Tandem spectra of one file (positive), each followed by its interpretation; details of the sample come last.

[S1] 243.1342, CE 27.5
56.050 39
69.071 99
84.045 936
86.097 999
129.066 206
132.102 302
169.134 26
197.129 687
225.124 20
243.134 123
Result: Likely formula C11H18N2O4 ([M+H]+, ion C11H19N2O4+). Class: Carboxylic acids and derivatives. Estimated probability 0.84.
Annotated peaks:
- 243.134: C11H19N2O4+ (precursor)
- 197.129: C10H17N2O2+ loss of CH2O2
- 132.102: C6H14NO2+ loss of C5H5NO2
- 129.066: C5H9N2O2+ loss of C6H10O2
- 86.097: C5H12N+ loss of C6H7NO4
- 84.045: C4H6NO+ loss of C7H13NO3
- 69.071: C5H9+ loss of C6H10N2O4
Ranked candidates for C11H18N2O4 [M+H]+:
- 3-(5-butan-2-yl-3,6-dioxopiperazin-2-yl)propanoic acid, CCC(C)C1NC(=O)C(CCC(=O)O)NC1=O 0.07
- PyroglutamylIsoleucine, CCC(C)C(NC(=O)C1CCC(=O)N1)C(=O)O 0.06
- Pyroglutamylleucine, CC(C)CC(NC(=O)C1CCC(=O)N1)C(=O)O 0.05
- none of these 0.82

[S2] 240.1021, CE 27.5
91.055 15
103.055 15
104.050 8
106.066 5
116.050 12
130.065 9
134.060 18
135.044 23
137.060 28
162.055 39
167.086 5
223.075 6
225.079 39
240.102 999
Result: Tentatively 1-phenyl-3,4-dihydroisoquinoline-6,7-diol, Oc1cc2c(cc1O)C(c1ccccc1)=NCC2 (C15H13NO2, [M+H]+). Estimated probability 0.53.
Annotated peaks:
- 240.102: C15H14NO2+ (precursor)
- 225.079: C14H11NO2+•
- 223.075: C15H11O2+ loss of NH3
- 167.086: C13H11+ loss of C2H3NO2
- 162.055: C9H8NO2+ loss of C6H6
- 137.060: C8H9O2+ loss of C7H5N
- 135.044: C8H7O2+ loss of C7H7N
- 134.060: C8H8NO+ loss of C7H6O
- 130.065: C9H8N+ loss of C6H6O2
- 116.050: C8H6N+ loss of C7H8O2
- 106.066: C7H8N+ loss of C8H6O2
- 104.050: C7H6N+ loss of C8H8O2
- 103.055: C8H7+ loss of C7H7NO2
- 91.055: C7H7+ loss of C8H7NO2
Ranked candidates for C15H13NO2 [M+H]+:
- 1-phenyl-3,4-dihydroisoquinoline-6,7-diol, Oc1cc2c(cc1O)C(c1ccccc1)=NCC2 0.53
- 2-methyl-2-phenyl-1,4-benzoxazin-8-ol, CC1(c2ccccc2)C=Nc2cccc(O)c2O1 0.03
- none of these 0.44

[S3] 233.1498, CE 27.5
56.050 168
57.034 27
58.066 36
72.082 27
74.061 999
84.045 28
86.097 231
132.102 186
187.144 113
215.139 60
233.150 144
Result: Likely formula C10H20N2O4 ([M+H]+, ion C10H21N2O4+). Class: Carboxylic acids and derivatives. Estimated probability 0.99.
Annotated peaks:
- 233.150: C10H21N2O4+ (precursor)
- 215.139: C10H19N2O3+ loss of H2O
- 187.144: C9H19N2O2+ loss of CH2O2
- 132.102: C6H14NO2+ loss of C4H7NO2
- 86.097: C5H12N+ loss of C5H9NO4
- 74.061: C3H8NO+ loss of C7H13NO3
- 56.050: C3H6N+ loss of C7H15NO4
Ranked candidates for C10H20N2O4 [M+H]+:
- Threonylleucine, CC(C)CC(NC(=O)C(N)C(C)O)C(=O)O 0.30
- Thr-Ile, CCC(C)C(NC(=O)C(N)C(C)O)C(=O)O 0.10
- none of these 0.60

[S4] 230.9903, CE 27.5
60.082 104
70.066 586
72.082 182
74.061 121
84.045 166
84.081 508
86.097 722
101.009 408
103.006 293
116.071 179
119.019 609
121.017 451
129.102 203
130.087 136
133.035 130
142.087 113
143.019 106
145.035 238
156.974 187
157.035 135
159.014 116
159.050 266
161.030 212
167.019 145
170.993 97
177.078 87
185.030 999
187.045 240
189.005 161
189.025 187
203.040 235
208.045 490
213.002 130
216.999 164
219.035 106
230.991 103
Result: No annotation.

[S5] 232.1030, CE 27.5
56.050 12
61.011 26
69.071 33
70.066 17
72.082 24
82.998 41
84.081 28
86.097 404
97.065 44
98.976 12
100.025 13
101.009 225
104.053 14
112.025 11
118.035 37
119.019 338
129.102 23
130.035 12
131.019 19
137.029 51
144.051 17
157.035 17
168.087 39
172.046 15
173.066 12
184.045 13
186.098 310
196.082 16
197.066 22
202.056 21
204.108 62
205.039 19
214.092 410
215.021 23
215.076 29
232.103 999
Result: Losses from the precursor: H2O to 214.092, CO to 204.108, CH2O2 to 186.098.

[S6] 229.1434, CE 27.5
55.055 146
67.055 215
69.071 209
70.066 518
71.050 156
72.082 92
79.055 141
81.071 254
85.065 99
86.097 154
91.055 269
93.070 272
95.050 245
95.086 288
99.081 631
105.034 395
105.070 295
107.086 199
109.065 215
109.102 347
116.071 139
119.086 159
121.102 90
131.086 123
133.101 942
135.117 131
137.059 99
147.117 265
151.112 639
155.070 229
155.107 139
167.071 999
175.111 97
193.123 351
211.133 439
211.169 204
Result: Losses from the precursor: H2O to 211.133, 2 H2O to 193.123. By mass alone: 155.107 C9H15O2+, 155.070 C8H11O3+, 151.112 C10H15O+, 135.117 C10H15+, 121.102 C9H13+, 109.102 C8H13+, 109.065 C7H9O+, 107.086 C8H11+, 99.081 C6H11O+, 95.086 C7H11+, 95.050 C6H7O+, 93.070 C7H9+, 86.097 C5H12N+, 85.065 C5H9O+, 81.071 C6H9+, 79.055 C6H7+. Possible markers: 86.097 (leucine or isoleucine immonium).

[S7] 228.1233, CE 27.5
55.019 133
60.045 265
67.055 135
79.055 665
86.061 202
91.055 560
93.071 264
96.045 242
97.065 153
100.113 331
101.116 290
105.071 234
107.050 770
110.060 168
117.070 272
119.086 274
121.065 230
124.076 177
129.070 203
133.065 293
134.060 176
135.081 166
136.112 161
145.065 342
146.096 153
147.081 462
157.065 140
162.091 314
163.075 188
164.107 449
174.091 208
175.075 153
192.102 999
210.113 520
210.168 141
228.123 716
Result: Likely formula C11H17NO4 ([M+H]+, ion C11H18NO4+). Estimated probability 0.70.
Annotated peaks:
- 228.123: C11H18NO4+ (precursor)
- 210.113: C11H16NO3+ loss of H2O
- 192.102: C11H14NO2+ loss of 2 H2O
- 175.075: C11H11O2+ loss of 2 H2O + NH3
- 174.091: C11H12NO+ loss of 3 H2O
- 164.107: C10H14NO+ loss of CH2O2 + H2O
- 163.075: C10H11O2+ loss of CH7NO2
- 162.091: C10H12NO+ loss of CH6O3
- 157.065: C11H9O+ loss of H9NO3
- 147.081: C10H11O+ loss of CH7NO3
- 146.096: C10H12N+ loss of CH6O4
- 145.065: C10H9O+ loss of CH9NO3
- 136.112: C9H14N+ loss of C2H4O4
- 135.081: C9H11O+ loss of C2H7NO3
- 134.060: C8H8NO+ loss of C3H10O3
- 133.065: C9H9O+ loss of C2H9NO3
- 129.070: C10H9+ loss of CH9NO4
- 124.076: C7H10NO+ loss of C4H8O3
- 121.065: C8H9O+ loss of C3H9NO3
- 119.086: C9H11+ loss of C2H7NO4
- 117.070: C9H9+ loss of C2H9NO4
- 110.060: C6H8NO+ loss of C5H10O3
- 107.050: C7H7O+ loss of C4H11NO3
- 105.071: C8H9+ loss of C3H9NO4
- 100.113: C6H14N+ loss of C5H4O4
- 97.065: C6H9O+ loss of C5H9NO3
- 96.045: C5H6NO+ loss of C6H12O3
- 93.071: C7H9+ loss of C4H9NO4
- 91.055: C7H7+ loss of C4H11NO4
- 86.061: C4H8NO+ loss of C7H10O3
- 79.055: C6H7+ loss of C5H11NO4
- 67.055: C5H7+ loss of C6H11NO4
- 60.045: C2H6NO+ loss of C9H12O3
- 55.019: C3H3O+ loss of C8H15NO3

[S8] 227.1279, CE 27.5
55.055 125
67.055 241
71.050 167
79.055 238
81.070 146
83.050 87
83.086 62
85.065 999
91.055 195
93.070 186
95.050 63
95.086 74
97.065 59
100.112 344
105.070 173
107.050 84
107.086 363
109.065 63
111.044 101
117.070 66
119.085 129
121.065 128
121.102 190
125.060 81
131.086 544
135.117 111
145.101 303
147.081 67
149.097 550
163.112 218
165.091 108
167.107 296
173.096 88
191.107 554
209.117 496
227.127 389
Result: Likely 12-hydroxyjasmonic acid, O=C(O)CC1CCC(=O)C1CC=CCCO (C12H18O4, [M+H]+). Class: Fatty Acyls. Estimated probability 0.88.
Annotated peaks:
- 227.127: C12H19O4+ (precursor)
- 209.117: C12H17O3+ loss of H2O
- 191.107: C12H15O2+ loss of 2 H2O
- 173.096: C12H13O+ loss of 3 H2O
- 167.107: C10H15O2+ from *C1CCC(=O)C1CC=CCCO
- 165.091: C10H13O2+ loss of C2H6O2
- 163.112: C11H15O+ loss of CH2O2 + H2O
- 149.097: C10H13O+ loss of C2H6O3
- 147.081: C10H11O+ loss of C2H8O3
- 145.101: C11H13+ loss of CH6O4
- 135.117: C10H15+ loss of C2H4O4
- 131.086: C10H11+ loss of C2H8O4
- 125.060: C7H9O2+ loss of C5H10O2
- 121.102: C9H13+ loss of C3H6O4
- 121.065: C8H9O+ loss of C4H10O3
- 119.085: C9H11+ loss of C3H8O4
- 117.070: C9H9+ loss of C3H10O4
- 111.044: C6H7O2+ loss of C6H12O2
- 109.065: C7H9O+ loss of C5H10O3
- 107.086: C8H11+ loss of C4H8O4
- 107.050: C7H7O+ loss of C5H12O3
- 105.070: C8H9+ loss of C4H10O4
- 97.065: C6H9O+ loss of C6H10O3
- 95.086: C7H11+ loss of C5H8O4
- 95.050: C6H7O+ loss of C6H12O3
- 93.070: C7H9+ loss of C5H10O4
- 91.055: C7H7+ loss of C5H12O4
- 85.065: C5H9O+ from *CC=CCCO
- 83.086: C6H11+ loss of C6H8O4
- 83.050: C5H7O+ loss of C7H12O3
- 81.070: C6H9+ loss of C6H10O4
- 79.055: C6H7+ loss of C6H12O4
- 71.050: C4H7O+ from *C=CCCO
- 67.055: C5H7+ loss of C7H12O4
- 55.055: C4H7+ loss of C8H12O4
Ranked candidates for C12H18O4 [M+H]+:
- 12-hydroxyjasmonic acid, O=C(O)CC1CCC(=O)C1CC=CCCO 0.88
- 5-[2-(5-acetyloxolan-2-yl)ethyl]oxolan-2-one, CC(=O)C1CCC(CCC2CCC(=O)O2)O1 0.03
- none of these 0.09

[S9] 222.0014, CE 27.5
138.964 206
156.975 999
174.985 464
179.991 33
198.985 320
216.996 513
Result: Reads as inorganic or metal-containing ion. Estimated probability 0.80.

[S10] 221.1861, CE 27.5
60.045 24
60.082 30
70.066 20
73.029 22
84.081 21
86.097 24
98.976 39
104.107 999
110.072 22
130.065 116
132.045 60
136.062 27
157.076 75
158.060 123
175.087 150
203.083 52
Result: By mass alone: 104.107 C5H14NO+. Possible markers: 104.107 (choline). Ranked ion formulas (unconfirmed): C10H25N2O3+, score 0.10.

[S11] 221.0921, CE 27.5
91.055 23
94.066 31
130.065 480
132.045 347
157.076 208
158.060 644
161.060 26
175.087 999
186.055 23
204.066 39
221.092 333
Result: Tentatively Oxindolylalanine, NC(CC1C(=O)Nc2ccccc21)C(=O)O (C11H12N2O3, [M+H]+). Class: Indoles and derivatives. Estimated probability 0.64.
Annotated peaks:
- 221.092: C11H13N2O3+ (precursor)
- 175.087: C10H11N2O+ loss of CH2O2
- 158.060: C10H8NO+ loss of CH5NO2
- 157.076: C10H9N2+ loss of CH2O2 + H2O
- 132.045: C8H6NO+ loss of C3H7NO2
- 130.065: C9H8N+ loss of C2H5NO3
Ranked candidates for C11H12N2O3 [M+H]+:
- Oxindolylalanine, NC(CC1C(=O)Nc2ccccc21)C(=O)O 0.64
- O=C(O)C1CC2c3ccccc3NOC2N1 0.04
- 2-(3-amino-2-oxo-3,4-dihydro-1H-quinolin-4-yl)acetic acid, NC1C(=O)Nc2ccccc2C1CC(=O)O 0.04
- O=C(O)C1CC2(O)c3ccccc3NC2N1 0.03
- none of these 0.25

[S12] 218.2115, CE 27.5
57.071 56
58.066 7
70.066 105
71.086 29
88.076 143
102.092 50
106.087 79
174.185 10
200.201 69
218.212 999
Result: Tentatively 2-[2-hydroxyethyl(octyl)amino]ethanol, CCCCCCCCN(CCO)CCO (C12H27NO2, [M+H]+). Class: Organonitrogen compounds. Estimated probability 0.60.
Annotated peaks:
- 218.212: C12H28NO2+ (precursor)
- 200.201: C12H26NO+ loss of H2O
- 174.185: C10H24NO+ loss of C2H4O
- 106.087: C4H12NO2+ loss of C8H16
- 102.092: C5H12NO+ loss of C7H16O
- 88.076: C4H10NO+ loss of C8H18O
- 71.086: C5H11+ loss of C7H17NO2
- 70.066: C4H8N+ loss of C8H20O2
- 58.066: C3H8N+ loss of C9H20O2
- 57.071: C4H9+ loss of C8H19NO2
Ranked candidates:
- 2-[2-hydroxyethyl(octyl)amino]ethanol, CCCCCCCCN(CCO)CCO as [M+H]+ 0.60
- Dodecanoic acid, CCCCCCCCCCCC(=O)O as [M+NH4]+ 0.07
- none of these 0.33

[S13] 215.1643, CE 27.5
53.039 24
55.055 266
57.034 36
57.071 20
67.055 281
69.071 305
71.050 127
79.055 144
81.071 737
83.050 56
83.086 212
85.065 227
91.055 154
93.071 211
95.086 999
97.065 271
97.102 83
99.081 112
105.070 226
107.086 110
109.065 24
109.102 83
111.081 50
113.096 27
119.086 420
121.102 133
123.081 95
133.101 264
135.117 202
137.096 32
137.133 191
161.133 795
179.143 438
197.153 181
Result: Likely formula C12H22O3 ([M+H]+, ion C12H23O3+). Estimated probability 0.86.
Annotated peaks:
- 197.153: C12H21O2+ loss of H2O
- 179.143: C12H19O+ loss of 2 H2O
- 161.133: C12H17+ loss of 3 H2O
- 137.133: C10H17+ loss of C2H6O3
- 135.117: C10H15+ loss of C2H8O3
- 133.101: C10H13+ loss of C2H10O3
- 121.102: C9H13+ loss of C3H10O3
- 119.086: C9H11+ loss of C3H12O3
- 111.081: C7H11O+ loss of C5H12O2
- 109.102: C8H13+ loss of C4H10O3
- 107.086: C8H11+ loss of C4H12O3
- 105.070: C8H9+ loss of C4H14O3
- 99.081: C6H11O+ loss of C6H12O2
- 97.102: C7H13+ loss of C5H10O3
- 97.065: C6H9O+ loss of C6H14O2
- 95.086: C7H11+ loss of C5H12O3
- 93.071: C7H9+ loss of C5H14O3
- 91.055: C7H7+ loss of C5H16O3
- 85.065: C5H9O+ loss of C7H14O2
- 83.086: C6H11+ loss of C6H12O3
- 83.050: C5H7O+ loss of C7H16O2
- 81.071: C6H9+ loss of C6H14O3
- 79.055: C6H7+ loss of C6H16O3
- 71.050: C4H7O+ loss of C8H16O2
- 69.071: C5H9+ loss of C7H14O3
- 67.055: C5H7+ loss of C7H16O3
- 55.055: C4H7+ loss of C8H16O3

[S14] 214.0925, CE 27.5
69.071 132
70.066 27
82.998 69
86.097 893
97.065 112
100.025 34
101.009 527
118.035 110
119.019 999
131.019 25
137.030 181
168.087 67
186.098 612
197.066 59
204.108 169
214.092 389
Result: Losses from the precursor: CO to 186.098.

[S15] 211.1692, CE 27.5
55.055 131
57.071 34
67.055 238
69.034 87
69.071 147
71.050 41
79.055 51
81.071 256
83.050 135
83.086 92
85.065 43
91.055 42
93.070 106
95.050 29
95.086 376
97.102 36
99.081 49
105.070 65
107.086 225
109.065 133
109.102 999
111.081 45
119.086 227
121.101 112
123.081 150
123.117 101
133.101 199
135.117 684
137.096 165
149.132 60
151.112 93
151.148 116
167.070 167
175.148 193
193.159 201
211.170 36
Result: Likely formula C13H22O2 ([M+H]+, ion C13H23O2+). Estimated probability 0.83.
Annotated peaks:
- 211.170: C13H23O2+ (precursor)
- 193.159: C13H21O+ loss of H2O
- 175.148: C13H19+ loss of 2 H2O
- 151.148: C11H19+ loss of C2H4O2
- 151.112: C10H15O+ loss of C3H8O
- 149.132: C11H17+ loss of C2H6O2
- 137.096: C9H13O+ loss of C4H10O
- 135.117: C10H15+ loss of C3H8O2
- 133.101: C10H13+ loss of C3H10O2
- 123.117: C9H15+ loss of C4H8O2
- 123.081: C8H11O+ loss of C5H12O
- 121.101: C9H13+ loss of C4H10O2
- 111.081: C7H11O+ loss of C6H12O
- 109.102: C8H13+ loss of C5H10O2
- 109.065: C7H9O+ loss of C6H14O
- 107.086: C8H11+ loss of C5H12O2
- 105.070: C8H9+ loss of C5H14O2
- 99.081: C6H11O+ loss of C7H12O
- 95.086: C7H11+ loss of C6H12O2
- 93.070: C7H9+ loss of C6H14O2
- 91.055: C7H7+ loss of C6H16O2
- 85.065: C5H9O+ loss of C8H14O
- 83.086: C6H11+ loss of C7H12O2
- 83.050: C5H7O+ loss of C8H16O
- 81.071: C6H9+ loss of C7H14O2
- 79.055: C6H7+ loss of C7H16O2
- 71.050: C4H7O+ loss of C9H16O
- 69.071: C5H9+ loss of C8H14O2
- 69.034: C4H5O+ loss of C9H18O
- 67.055: C5H7+ loss of C8H16O2
- 55.055: C4H7+ loss of C9H16O2

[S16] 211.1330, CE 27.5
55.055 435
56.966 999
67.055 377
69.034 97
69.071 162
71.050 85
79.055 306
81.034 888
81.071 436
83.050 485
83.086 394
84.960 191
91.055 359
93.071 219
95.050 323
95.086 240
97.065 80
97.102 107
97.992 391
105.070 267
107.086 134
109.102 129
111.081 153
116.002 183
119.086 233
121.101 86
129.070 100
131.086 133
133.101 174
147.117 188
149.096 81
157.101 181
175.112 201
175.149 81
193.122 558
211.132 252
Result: Ion formula C12H19O3+; adduct and structure open. Estimated probability 1.00.
Annotated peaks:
- 211.132: C12H19O3+ (precursor)
- 193.122: C12H17O2+ loss of H2O
- 175.112: C12H15O+ loss of 2 H2O
- 157.101: C12H13+ loss of 3 H2O
- 149.096: C10H13O+ loss of C2H6O2
- 147.117: C11H15+ loss of CH2O2 + H2O
- 133.101: C10H13+ loss of C2H6O3
- 131.086: C10H11+ loss of C2H8O3
- 129.070: C10H9+ loss of C2H10O3
- 121.101: C9H13+ loss of C3H6O3
- 119.086: C9H11+ loss of C3H8O3
- 111.081: C7H11O+ loss of C5H8O2
- 109.102: C8H13+ loss of C4H6O3
- 107.086: C8H11+ loss of C4H8O3
- 105.070: C8H9+ loss of C4H10O3
- 97.102: C7H13+ loss of C5H6O3
- 97.065: C6H9O+ loss of C6H10O2
- 95.086: C7H11+ loss of C5H8O3
- 95.050: C6H7O+ loss of C6H12O2
- 93.071: C7H9+ loss of C5H10O3
- 91.055: C7H7+ loss of C5H12O3
- 83.086: C6H11+ loss of C6H8O3
- 83.050: C5H7O+ loss of C7H12O2
- 81.071: C6H9+ loss of C6H10O3
- 81.034: C5H5O+ loss of C7H14O2
- 79.055: C6H7+ loss of C6H12O3
- 71.050: C4H7O+ loss of C8H12O2
- 69.071: C5H9+ loss of C7H10O3
- 69.034: C4H5O+ loss of C8H14O2
- 67.055: C5H7+ loss of C7H12O3
- 55.055: C4H7+ loss of C8H12O3
Ranked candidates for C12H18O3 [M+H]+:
- 2-furan-octanoic acid, O=C(O)CCCCCCCc1ccco1 0.47
- none of these 0.53

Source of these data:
Source given for the study: Bassia scoparia
MS platform: Q Exactive
Study: Reference metabolome of Bassia scoparia, several tissues, redundant spectra removed
